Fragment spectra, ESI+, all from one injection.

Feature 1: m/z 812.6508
strong (>30%): 812.6628 794.6843
medium (5-30%): 671.6310 [C45H83O3+ loss of C2H8NO4P] 632.6324 [C42H82NO2+ loss of C5H9O5P] 614.6256 [C42H80NO+ loss of C5H11O6P] 423.3824 [C27H51O3+] 421.3667 [C27H49O3+] 392.2927 264.2692 [C18H34N+]
weak (<5%): 650.6462 [C42H84NO3+ loss of C5H7O4P] 627.5466 627.5244 616.6359 534.5569 474.3685 393.3398 390.2787 339.2912 282.2827 184.0751
What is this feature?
Composition C47H91NO7P+; not identified further. Confidence 0.93. It comes off at 521 s.

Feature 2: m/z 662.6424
strong (>30%): 644.6377 [C43H82NO2+ loss of H2O]
medium (5-30%): 645.5375 627.5818 626.6243 [C43H80NO+ loss of 2 H2O] 341.3089 [C24H39N+•] 282.2787 [C18H36NO+] 264.2687 [C18H34N+]
weak (<5%): 645.6105 645.5800 627.5398 626.6038 384.4319 361.2647 293.3083 287.2350 278.2868 269.2227 266.2788 262.2578 252.2657 147.1212
What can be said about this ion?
Tentatively the lipid Cer 43:2;O2 (C43H83NO3, [M+H]+). Confidence 0.54. It comes off at 523 s.

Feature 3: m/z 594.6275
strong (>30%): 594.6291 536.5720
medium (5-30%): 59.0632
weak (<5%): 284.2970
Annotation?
Likely inorganic or metal-containing ion. Confidence 0.80. It comes off at 526 s.

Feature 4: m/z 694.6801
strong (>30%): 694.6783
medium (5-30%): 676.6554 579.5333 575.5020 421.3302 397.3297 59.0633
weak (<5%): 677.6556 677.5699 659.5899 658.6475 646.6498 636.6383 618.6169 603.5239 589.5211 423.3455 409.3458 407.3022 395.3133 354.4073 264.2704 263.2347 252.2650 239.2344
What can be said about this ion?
Likely inorganic or metal-containing ion. A better scan would help confirm this. Confidence 0.77. It comes off at 521 s.

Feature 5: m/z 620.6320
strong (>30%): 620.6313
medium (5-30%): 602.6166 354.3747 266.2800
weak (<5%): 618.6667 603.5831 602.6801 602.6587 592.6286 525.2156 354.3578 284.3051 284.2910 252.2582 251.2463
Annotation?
Composition C41H82NO2+; not identified further. A better scan would help confirm this. It comes off at 528 s.

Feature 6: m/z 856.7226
strong (>30%): 856.7125 [C50H98NO9+ (precursor)] 838.7104 [C50H96NO8+ loss of H2O]
medium (5-30%): 676.6586 [C44H86NO3+ loss of C6H12O6] 658.6481 [C44H84NO2+ loss of C6H14O7] 264.2687 [C18H34N+] 184.0731 [C9H12O4+•]
weak (<5%): 715.6538 694.6683 [C44H88NO4+ loss of C6H10O5] 660.6614 [C44H86NO2+ loss of C6H12O7] 646.6501 [C43H84NO2+]
Annotation?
Tentatively the lipid HexCer 44:1;O3 (C50H97NO9, [M+H]+). Confidence 0.50. It comes off at 522 s.

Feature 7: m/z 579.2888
strong (>30%): 301.1400 [C16H22NaO4+]
medium (5-30%): 579.2968 [C32H44NaO8+ (precursor)]
Which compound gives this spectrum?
Tentative composition C32H44NaO8+. A better scan would help confirm this. Confidence 0.88. It comes off at 520 s.

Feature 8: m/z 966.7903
strong (>30%): 966.7841 [C57H109NO8P+ (precursor)] 908.7085 [C53H99NO8P+ loss of C4H10]
medium (5-30%): 881.6788 688.6214 [C44H82NO4+] 587.5379 [C39H71O3+] 561.5251 [C37H69O3+] 308.2953 [C20H38NO+] 282.2780 [C18H36NO+] 280.2641 [C18H34NO+]
weak (<5%): 906.6098 906.5817 881.6503 880.7182 [C52H99NO7P+ loss of C5H10O] 880.6865 880.6541 822.5821 821.5687 726.5394 700.5667 700.5386 698.5316 697.6259 697.6091 688.6512 589.5514 [C39H73O3+] 561.5381 [C34H74O3P+] 561.5027 310.3155 184.0839 184.0706
What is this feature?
Ion C57H109NO8P+, likely [M+H]+ of C57H108NO8P; structure open. A better scan would help confirm this. Confidence 0.71. It comes off at 519 s.

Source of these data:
Sample origin: Mus musculus
Material: dorsal root ganglia
Treatment: high-fat diet
Time: 16 weeks of age
Strain: C57BL/6
Study: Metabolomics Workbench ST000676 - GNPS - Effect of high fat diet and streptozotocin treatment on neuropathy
